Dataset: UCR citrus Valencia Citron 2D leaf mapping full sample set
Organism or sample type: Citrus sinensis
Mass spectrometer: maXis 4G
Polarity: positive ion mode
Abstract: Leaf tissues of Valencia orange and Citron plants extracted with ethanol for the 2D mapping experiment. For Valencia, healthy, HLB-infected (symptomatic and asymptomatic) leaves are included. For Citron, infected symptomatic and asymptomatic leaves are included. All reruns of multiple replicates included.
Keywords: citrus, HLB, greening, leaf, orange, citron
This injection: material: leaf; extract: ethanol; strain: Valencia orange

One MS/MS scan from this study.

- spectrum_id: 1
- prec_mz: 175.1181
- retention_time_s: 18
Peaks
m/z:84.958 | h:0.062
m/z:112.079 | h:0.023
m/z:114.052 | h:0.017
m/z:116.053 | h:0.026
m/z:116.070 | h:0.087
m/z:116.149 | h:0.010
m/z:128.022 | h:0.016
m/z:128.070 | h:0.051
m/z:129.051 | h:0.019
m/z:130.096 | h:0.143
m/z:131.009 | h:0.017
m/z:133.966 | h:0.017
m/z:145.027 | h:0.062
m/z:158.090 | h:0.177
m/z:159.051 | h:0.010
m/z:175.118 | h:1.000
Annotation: Composition C6H15N4O2+; not identified further. A better scan would help confirm this.
